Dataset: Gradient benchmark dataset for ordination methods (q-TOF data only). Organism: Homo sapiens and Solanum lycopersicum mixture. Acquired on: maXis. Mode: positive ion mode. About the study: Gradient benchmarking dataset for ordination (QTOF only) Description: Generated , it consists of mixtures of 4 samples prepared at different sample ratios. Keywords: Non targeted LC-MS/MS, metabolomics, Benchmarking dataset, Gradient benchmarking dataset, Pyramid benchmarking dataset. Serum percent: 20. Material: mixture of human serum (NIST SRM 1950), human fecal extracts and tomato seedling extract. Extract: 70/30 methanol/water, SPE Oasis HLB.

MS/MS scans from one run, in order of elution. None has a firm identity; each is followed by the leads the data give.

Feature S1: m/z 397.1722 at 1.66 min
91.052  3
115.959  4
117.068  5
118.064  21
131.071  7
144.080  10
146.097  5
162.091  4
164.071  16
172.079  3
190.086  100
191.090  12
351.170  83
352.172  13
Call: [M+H]+ of C22H24N2O5: Benazeprilat, O=C(O)CN1C(=O)C(NC(CCc2ccccc2)C(=O)O)CCc2ccccc21, or an isomer much like it. This scan alone may not settle the call. Confidence 0.93.
Possible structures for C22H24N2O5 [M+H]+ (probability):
- 0.93 Benazeprilat, O=C(O)CN1C(=O)C(NC(CCc2ccccc2)C(=O)O)CCc2ccccc21
- 0.07 other
Peak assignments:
- 351.170: C21H23N2O3+
- 190.086: C11H12NO2+
- 146.097: C10H12N+
- 144.080: C10H10N+
- 118.064: C8H8N+

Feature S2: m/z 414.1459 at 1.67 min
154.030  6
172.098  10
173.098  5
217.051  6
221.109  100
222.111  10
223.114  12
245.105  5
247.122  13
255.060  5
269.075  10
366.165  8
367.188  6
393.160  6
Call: Tentative composition C21H24N3O4S+. This scan alone may not settle the call.

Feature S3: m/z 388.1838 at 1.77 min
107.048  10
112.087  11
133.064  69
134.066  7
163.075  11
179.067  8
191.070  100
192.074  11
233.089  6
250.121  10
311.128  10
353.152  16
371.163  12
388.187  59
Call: Ion C20H26N3O5+, likely [M+H]+ of C20H25N3O5; structure open. Confidence 0.82.
Peak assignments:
- 388.187: precursor
- 250.121: C17H16NO+
- 191.070: C11H11O3+
- 163.075: C10H11O2+
- 133.064: C9H9O+
- 112.087: C5H10N3+
- 107.048: C7H7O+

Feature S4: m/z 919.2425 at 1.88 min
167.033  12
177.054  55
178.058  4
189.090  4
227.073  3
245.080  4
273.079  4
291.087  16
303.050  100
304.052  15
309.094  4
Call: Ion formula C42H47O23+; adduct and structure open.

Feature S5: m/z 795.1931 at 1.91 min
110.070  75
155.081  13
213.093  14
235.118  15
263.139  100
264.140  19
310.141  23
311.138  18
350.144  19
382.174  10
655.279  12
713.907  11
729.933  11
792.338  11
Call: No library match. Formula: undetermined. By mass alone: 155.081 C7H11N2O2+, 110.070 C5H8N3+. Possible markers: 110.070 (histidine immonium).

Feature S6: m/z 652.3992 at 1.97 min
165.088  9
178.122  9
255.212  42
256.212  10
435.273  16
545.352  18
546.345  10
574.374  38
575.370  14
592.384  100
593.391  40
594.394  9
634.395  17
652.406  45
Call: Ion C35H58NO10+, likely [M+H]+ of C35H57NO10; structure open. Confidence 0.85.
Possible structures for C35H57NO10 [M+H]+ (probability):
- 0.21 CC(=O)OC1CC(CO)CNC12OC1CC3C4CCC5CC(OC6OC(CO)C(O)C(O)C6O)CCC5(C)C4CCC3(C)C1C2C (in silico)
- 0.79 other
Peak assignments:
- 652.406: precursor
- 634.395: C35H56NO9+
- 593.391: C33H55NO8+•
- 592.384: C33H54NO8+
- 574.374: C33H52NO7+
- 545.352: C28H51NO9+•
- 435.273: C25H39O6+
- 178.122: C11H16NO+

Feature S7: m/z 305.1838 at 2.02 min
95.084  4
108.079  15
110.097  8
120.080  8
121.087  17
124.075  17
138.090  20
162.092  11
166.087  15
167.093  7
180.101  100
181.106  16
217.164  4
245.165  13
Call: Ion C17H25N2O3+, likely [M+H]+ of C17H24N2O3; structure open. This scan alone may not settle the call. Confidence 0.72.
Peak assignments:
- 245.165: C15H21N2O+
- 180.101: C10H14NO2+
- 124.075: C7H10NO+
- 120.080: C8H10N+
- 110.097: C7H12N+
- 95.084: C7H11+

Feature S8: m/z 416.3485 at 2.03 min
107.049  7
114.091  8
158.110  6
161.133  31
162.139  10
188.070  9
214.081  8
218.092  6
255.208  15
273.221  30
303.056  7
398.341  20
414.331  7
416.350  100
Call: Tentatively Tomatidine, CC1CCC2(NC1)OC1CC3C4CCC5CC(O)CCC5(C)C4CCC3(C)C1C2C (C27H45NO2, [M+H]+).

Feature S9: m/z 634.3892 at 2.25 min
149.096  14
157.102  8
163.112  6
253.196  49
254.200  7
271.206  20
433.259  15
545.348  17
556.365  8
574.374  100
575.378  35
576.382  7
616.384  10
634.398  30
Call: Ion C35H56NO9+, likely [M+H]+ of C35H55NO9; structure open.

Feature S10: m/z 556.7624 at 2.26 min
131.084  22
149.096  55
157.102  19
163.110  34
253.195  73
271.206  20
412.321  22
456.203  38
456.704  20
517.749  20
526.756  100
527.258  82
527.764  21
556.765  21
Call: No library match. Formula: undetermined. Losses from the precursor: CH2O to 526.756.

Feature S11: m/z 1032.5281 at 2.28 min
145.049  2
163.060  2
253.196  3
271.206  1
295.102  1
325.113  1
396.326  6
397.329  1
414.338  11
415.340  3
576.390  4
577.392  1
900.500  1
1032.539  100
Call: Ion formula C50H82NO21+; adduct and structure open.

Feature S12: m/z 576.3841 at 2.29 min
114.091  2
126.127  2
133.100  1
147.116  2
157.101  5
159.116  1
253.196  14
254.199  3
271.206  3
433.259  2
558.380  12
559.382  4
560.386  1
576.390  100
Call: Ion formula C33H54NO7+; adduct and structure open.

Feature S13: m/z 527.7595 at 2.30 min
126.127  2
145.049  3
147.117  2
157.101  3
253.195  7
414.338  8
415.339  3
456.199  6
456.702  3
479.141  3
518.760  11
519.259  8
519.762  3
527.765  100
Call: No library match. Formula: undetermined. By mass alone: 126.127 C8H16N+.

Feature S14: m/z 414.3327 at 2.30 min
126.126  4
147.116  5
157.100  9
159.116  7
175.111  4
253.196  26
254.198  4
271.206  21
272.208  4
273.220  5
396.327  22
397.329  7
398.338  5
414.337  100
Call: Ion formula C27H44NO2+; adduct and structure open. Possibly formed in the source.

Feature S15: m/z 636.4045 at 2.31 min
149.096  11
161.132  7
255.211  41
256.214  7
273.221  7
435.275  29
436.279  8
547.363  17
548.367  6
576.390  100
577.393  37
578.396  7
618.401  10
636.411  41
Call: Ion C35H58NO9+, likely [M+H]+ of C35H57NO9; structure open.

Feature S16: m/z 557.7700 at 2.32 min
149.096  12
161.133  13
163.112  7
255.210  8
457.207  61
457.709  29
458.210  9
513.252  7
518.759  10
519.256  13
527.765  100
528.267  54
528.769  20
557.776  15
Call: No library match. Formula: undetermined. By mass alone: 163.112 C11H15O+, 149.096 C10H13O+.

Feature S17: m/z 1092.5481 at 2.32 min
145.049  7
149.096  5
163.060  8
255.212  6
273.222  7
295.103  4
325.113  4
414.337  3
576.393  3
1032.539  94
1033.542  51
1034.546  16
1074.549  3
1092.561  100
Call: Tentative composition C52H86NO23+.

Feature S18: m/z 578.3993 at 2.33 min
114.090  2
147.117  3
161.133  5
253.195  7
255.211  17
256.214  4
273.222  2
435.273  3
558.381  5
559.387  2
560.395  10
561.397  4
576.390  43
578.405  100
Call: Ion formula C33H56NO7+; adduct and structure open.

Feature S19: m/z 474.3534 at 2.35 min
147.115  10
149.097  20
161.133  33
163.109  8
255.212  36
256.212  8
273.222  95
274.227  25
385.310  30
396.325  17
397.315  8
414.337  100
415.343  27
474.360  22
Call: Ion formula C29H48NO4+; adduct and structure open. This scan alone may not settle the call.

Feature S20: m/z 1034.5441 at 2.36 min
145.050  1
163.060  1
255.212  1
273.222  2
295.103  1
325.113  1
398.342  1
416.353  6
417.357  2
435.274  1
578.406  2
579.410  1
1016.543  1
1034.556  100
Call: Ion formula C50H84NO21+; adduct and structure open.

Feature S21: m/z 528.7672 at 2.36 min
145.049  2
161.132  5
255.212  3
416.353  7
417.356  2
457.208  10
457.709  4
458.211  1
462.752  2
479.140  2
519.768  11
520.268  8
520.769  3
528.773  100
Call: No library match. Formula: undetermined. By mass alone: 161.132 C12H17+, 145.049 C6H9O4+.

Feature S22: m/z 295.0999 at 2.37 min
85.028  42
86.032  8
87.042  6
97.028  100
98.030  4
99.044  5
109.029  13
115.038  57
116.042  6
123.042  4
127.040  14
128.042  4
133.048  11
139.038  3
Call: Ion formula C11H19O9+; adduct and structure open. This scan alone may not settle the call. Confidence 0.94.
Peak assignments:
- 127.040: C6H7O3+
- 115.038: C5H7O3+
- 99.044: C5H7O2+
- 97.028: C5H5O2+
- 85.028: C4H5O2+

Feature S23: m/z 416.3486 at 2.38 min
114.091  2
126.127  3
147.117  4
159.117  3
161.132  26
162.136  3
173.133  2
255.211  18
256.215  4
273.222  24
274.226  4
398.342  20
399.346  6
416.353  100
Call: Ion formula C27H46NO2+; adduct and structure open. This scan alone may not settle the call.

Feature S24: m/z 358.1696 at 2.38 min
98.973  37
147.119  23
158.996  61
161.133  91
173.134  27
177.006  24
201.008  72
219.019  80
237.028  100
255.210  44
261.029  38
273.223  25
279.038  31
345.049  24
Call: Probably not a sample metabolite as such: calcium adduct ion, CaC10H30N4O7+. Confidence 0.55.

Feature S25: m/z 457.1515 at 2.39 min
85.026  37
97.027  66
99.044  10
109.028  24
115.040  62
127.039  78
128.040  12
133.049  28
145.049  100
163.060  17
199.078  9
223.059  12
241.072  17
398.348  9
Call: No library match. Formula: undetermined. Losses from the precursor: C12H20O10 to 133.049. By mass alone: 127.039 C6H7O3+, 109.028 C6H5O2+, 99.044 C5H7O2+.

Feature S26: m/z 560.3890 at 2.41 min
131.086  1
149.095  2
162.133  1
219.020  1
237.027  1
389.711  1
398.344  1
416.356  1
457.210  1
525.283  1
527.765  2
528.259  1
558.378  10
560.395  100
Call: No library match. Formula: undetermined. By mass alone: 149.095 C10H13O+.

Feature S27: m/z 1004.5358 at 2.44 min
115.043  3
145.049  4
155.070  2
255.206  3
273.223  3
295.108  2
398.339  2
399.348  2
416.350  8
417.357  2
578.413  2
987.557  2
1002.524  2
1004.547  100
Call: Tentative composition C49H82NO20+. Confidence 0.61.
Peak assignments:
- 1004.547: precursor
- 416.350: C27H46NO2+
- 399.348: C27H45NO+•
- 398.339: C27H44NO+
- 155.070: C8H11O3+
- 145.049: C6H9O4+

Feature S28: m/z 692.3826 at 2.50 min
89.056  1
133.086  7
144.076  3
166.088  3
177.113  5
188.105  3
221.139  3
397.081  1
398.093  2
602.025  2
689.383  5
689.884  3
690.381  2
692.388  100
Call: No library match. Formula: undetermined. By mass alone: 144.076 C5H10N3O2+, 133.086 C6H13O3+. Possible markers: 133.086 (polyethylene glycol unit).

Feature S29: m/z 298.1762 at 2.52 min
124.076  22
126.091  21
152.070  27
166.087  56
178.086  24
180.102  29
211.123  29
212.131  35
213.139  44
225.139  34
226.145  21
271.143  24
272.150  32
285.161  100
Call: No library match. Formula: undetermined. By mass alone: 152.070 C8H10NO2+, 126.091 C7H12NO+, 124.076 C7H10NO+.
